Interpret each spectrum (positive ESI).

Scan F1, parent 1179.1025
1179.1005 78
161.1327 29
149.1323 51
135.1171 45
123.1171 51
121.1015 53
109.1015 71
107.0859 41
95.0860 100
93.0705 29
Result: Fragments with one fitting formula: 161.1327 C12H17+, 135.1171 C10H15+, 123.1171 C9H15+, 121.1015 C9H13+, 109.1015 C8H13+, 107.0859 C8H11+, 95.0860 C7H11+, 93.0705 C7H9+. Formula: undetermined. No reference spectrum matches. It comes off at 16.1 min.

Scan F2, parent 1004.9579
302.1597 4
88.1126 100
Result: Best ion formula, uncertain: C64H126NO6+. Confidence 0.79. It comes off at 15.7 min.
Peaks: 302.1597 C14H24NO6+

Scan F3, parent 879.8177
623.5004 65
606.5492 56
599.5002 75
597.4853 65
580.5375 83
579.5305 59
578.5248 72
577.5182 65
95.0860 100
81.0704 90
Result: Fragments with one fitting formula: 95.0860 C7H11+, 81.0704 C6H9+. Formula: undetermined. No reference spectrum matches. The spectrum may be mixed. It comes off at 15.8 min.

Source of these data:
Organism or sample type: Mus musculus
MS platform: Thermo Q Exactive HF-X Orbitrap
Study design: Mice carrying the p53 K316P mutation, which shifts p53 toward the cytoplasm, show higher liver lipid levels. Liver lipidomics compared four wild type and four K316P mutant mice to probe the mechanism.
Preparation in this study: Flash-frozen liver crushed, extracted with water/methanol/MTBE with EquiSplash internal standard, reconstituted in IPA; RP C18 BEH LC, positive/negative switching, top 5 DDA on Q Exactive.
Extract: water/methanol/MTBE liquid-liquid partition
Strain: C57BL/6J
Genotype: p53 K316P mutant
Material: liver
Method: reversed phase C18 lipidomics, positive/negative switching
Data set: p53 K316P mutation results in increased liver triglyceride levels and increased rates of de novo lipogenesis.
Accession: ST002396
